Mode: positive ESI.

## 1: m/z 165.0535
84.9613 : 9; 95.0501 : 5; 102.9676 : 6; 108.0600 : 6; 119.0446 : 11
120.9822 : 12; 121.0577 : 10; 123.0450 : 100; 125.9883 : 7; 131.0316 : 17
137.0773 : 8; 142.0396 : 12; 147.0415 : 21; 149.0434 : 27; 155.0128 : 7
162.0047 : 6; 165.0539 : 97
Ion formula C9H9O3+; adduct and structure open. A better scan would help confirm this. tR 0.4 min.

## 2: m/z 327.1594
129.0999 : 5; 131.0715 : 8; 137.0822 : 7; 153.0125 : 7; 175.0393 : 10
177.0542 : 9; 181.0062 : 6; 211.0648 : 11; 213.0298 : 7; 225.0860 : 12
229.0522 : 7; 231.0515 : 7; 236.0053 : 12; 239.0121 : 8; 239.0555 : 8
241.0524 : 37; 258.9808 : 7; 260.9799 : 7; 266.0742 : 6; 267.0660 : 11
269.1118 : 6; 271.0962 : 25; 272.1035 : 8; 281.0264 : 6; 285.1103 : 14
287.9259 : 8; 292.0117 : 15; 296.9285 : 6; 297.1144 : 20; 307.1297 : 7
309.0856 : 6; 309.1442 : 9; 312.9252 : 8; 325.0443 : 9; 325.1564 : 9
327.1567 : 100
Ion formula probably C20H23O4+. A better scan would help confirm this. tR 0.6 min.

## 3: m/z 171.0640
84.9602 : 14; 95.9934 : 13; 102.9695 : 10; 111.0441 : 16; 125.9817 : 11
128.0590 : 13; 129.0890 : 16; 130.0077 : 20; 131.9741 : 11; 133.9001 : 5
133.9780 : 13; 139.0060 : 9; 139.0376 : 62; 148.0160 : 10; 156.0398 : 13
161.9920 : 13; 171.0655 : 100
Ion C8H11O4+, likely [M+H]+ of C8H10O4; structure open. tR 0.7 min.

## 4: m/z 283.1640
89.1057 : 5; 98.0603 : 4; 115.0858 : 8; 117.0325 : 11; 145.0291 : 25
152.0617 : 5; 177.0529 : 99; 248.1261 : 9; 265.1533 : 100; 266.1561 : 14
Ion C14H23N2O4+, likely [M+H]+ of C14H22N2O4; structure open. tR 0.7 min.

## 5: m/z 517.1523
111.0451 : 2; 139.0332 : 2; 152.0427 : 4; 171.0669 : 4; 172.0720 : 2
173.0775 : 2 <C6H14NaO4+>; 175.0594 : 2 <C7H11O5+>; 182.0821 : 2; 191.0306 : 2 <C8H8NaO4+>; 192.0380 : 8
219.0145 : 2; 225.0043 : 2; 237.0554 : 2 <C6H14NaO8+>; 240.9718 : 2; 243.0969 : 2 <C13H16NaO3+>
243.9494 : 2; 259.0905 : 4 <C13H16NaO4+>; 265.0554 : 3 <C9H13O9+>; 280.0595 : 2; 282.9425 : 2
284.9796 : 2; 288.0541 : 2; 292.9115 : 2; 294.0743 : 2; 323.0742 : 3 <C13H16NaO8+>
355.0993 : 15; 367.1819 : 6; 397.0245 : 2; 399.0741 : 2; 404.0843 : 2
422.0327 : 2; 430.0569 : 2; 430.4836 : 2; 514.1427 : 3; 515.1511 : 2
517.1503 : 100 <C20H30NaO14+ (precursor)>
Ion C20H30NaO14+, likely [M+Na]+ of C20H30O14; structure open. Another ion of the same compound would help confirm this. (p = 0.75). tR 0.7 min.

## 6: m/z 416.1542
116.0691 : 22 <C5H10NO2+>; 139.0378 : 100 <C7H7O3+>; 140.0412 : 5; 301.0928 : 6; 416.1532 : 44 <C18H26NO10+ (precursor)>
Ion C18H26NO10+, likely [M+H]+ of C18H25NO10; structure open. (p = 0.87). tR 0.7 min.

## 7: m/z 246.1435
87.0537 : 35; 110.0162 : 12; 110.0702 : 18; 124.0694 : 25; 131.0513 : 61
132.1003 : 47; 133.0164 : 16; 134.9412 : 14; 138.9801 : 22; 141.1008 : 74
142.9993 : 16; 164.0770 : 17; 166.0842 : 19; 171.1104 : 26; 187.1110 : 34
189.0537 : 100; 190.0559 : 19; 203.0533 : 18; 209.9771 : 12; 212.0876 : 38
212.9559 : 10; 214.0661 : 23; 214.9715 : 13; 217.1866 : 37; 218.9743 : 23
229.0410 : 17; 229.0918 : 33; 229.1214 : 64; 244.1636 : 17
Precursor loses C2H5NO2 to 171.1104. Fragments with one fitting formula: 87.0537 C3H7N2O+. No formula scored well. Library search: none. tR 1.0 min.

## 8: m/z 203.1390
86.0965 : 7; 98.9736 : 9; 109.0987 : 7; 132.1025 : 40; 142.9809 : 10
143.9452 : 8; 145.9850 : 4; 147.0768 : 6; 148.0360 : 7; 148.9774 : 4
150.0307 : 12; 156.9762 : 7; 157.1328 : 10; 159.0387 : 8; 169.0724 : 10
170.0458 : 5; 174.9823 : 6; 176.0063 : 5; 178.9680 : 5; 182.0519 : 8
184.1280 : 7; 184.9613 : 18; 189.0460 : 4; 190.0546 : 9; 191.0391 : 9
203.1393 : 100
Ion formula probably C9H19N2O3+. tR 1.0 min.

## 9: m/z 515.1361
99.0427 : 2 <C5H7O2+>; 110.0783 : 2; 124.8391 : 1; 127.0377 : 6 <C6H7O3+>; 155.0325 : 1 <C7H7O4+>
167.0715 : 5; 180.0192 : 2; 185.0412 : 3 <C6H10NaO5+>; 189.1233 : 2 <C11H18NaO+>; 200.0900 : 5
205.0487 : 5 <C11H9O4+>; 206.0473 : 2; 227.0866 : 1 <C9H16NaO5+>; 228.0987 : 2; 249.0742 : 2 <C13H13O5+>
267.0826 : 9; 271.0396 : 2 <C9H12NaO8+>; 288.0523 : 2; 307.0175 : 1; 310.9972 : 1 <C10H8NaO10+>
315.0486 : 2; 315.1003 : 2; 323.1466 : 1; 325.1608 : 2; 351.0965 : 2
359.9680 : 2; 379.0736 : 2; 393.1095 : 1; 429.1273 : 5; 430.1408 : 2
432.0892 : 1; 467.0376 : 1; 471.1416 : 17 <C19H28NaO12+ loss of CO2>; 472.1504 : 3; 473.0301 : 2
515.1378 : 100 <C20H28NaO14+ (precursor)>
Ion formula probably C20H28NaO14+. (p = 0.58). tR 1.0 min.

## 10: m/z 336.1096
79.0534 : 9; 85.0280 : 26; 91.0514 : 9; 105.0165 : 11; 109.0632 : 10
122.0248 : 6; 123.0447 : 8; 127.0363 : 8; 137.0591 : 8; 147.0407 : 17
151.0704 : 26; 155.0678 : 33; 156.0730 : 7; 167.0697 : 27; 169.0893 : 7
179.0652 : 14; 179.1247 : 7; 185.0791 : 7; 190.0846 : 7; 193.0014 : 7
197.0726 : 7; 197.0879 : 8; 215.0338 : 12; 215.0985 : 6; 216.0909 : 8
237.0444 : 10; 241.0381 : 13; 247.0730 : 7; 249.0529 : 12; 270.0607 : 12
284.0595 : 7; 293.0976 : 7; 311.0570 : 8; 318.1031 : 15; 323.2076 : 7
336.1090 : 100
Fragments with one fitting formula: 105.0165 C3H5O4+, 85.0280 C4H5O2+, 79.0534 C6H7+. No formula scored well. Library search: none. tR 1.2 min.

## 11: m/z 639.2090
105.0323 : 8 <C7H5O+>; 145.0485 : 5 <C6H9O4+>; 162.0538 : 30; 249.0634 : 6; 323.1084 : 13
324.1085 : 10; 326.1451 : 17; 331.0979 : 100; 332.1026 : 13
Ion C24H40NaO18+, likely [2M+Na]+ of C12H20O9; structure open. Another ion of the same compound would help confirm this. (p = 0.83). tR 1.4 min.

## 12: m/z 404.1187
117.0340 : 6 <C8H5O+>; 145.0282 : 17 <C9H5O2+>; 169.0483 : 7 <C8H9O4+>; 177.0536 : 100 <C10H9O3+ feruloyl acylium>; 178.0553 : 12
179.0603 : 4; 209.0779 : 7 <C11H13O4+>; 227.0873 : 5
[M+NH4]+ of C16H18O11, probably O-Feruloylgalactaric acid, COc1cc(C=CC(=O)OC(C(=O)O)C(O)C(O)C(O)C(=O)O)ccc1O. (p = 0.77). tR 1.5 min.
Possible structures for C16H18O11 [M+NH4]+ (probability): 77% O-Feruloylgalactaric acid, COc1cc(C=CC(=O)OC(C(=O)O)C(O)C(O)C(O)C(=O)O)ccc1O; 23% none of these

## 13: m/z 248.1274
145.0273 : 25 <C9H5O2+>; 177.0541 : 78 <C10H9O3+ loss of C4H9N>; 178.0538 : 9; 185.0788 : 3; 238.0414 : 4
248.1258 : 100 <C14H18NO3+ (precursor)>
Ion formula probably C14H18NO3+. A better scan would help confirm this. (p = 0.83). tR 1.5 min.

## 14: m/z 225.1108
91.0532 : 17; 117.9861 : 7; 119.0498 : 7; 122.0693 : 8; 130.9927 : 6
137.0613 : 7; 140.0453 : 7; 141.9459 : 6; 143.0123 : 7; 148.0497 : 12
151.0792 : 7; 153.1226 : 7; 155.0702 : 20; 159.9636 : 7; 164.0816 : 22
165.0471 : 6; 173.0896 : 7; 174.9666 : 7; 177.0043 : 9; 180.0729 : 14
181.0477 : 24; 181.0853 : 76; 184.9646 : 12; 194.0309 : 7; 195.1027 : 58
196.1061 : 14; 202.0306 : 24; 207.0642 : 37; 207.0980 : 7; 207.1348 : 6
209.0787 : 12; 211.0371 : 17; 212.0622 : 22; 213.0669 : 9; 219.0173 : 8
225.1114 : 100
Ion formula probably C12H17O4+. tR 1.6 min.

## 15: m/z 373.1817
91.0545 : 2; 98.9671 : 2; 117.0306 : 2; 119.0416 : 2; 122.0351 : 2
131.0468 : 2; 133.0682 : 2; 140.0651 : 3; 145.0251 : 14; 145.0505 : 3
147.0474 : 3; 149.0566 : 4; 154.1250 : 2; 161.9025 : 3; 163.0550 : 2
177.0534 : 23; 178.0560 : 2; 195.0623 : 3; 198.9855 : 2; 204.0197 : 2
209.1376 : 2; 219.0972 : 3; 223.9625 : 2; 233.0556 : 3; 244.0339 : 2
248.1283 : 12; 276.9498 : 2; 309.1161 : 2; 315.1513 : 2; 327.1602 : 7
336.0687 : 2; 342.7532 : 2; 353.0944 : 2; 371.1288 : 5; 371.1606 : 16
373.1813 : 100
Ion formula probably C16H30NaO8+. Another ion of the same compound would help confirm this. tR 1.7 min.

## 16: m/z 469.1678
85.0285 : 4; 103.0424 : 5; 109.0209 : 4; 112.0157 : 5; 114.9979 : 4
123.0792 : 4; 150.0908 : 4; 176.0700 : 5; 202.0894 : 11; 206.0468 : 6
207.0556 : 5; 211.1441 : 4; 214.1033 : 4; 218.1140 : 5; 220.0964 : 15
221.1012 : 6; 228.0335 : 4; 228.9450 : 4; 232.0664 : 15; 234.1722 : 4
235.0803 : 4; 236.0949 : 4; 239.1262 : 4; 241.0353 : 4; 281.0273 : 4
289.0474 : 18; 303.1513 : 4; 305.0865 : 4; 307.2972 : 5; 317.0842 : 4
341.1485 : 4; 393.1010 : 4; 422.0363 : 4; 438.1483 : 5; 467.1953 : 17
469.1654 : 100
Fragments with one fitting formula: 85.0285 C4H5O2+. No formula scored well. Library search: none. tR 1.8 min.

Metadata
Sample origin: Citrus sinensis
Instrument: maXis 4G
Preparation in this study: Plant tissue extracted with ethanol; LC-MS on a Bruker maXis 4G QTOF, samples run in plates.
Hlb disease rating: 3.5
Genotype: rootstock: Cleopatra Mandarin
Strain: Temple
Material: Budwood
Study: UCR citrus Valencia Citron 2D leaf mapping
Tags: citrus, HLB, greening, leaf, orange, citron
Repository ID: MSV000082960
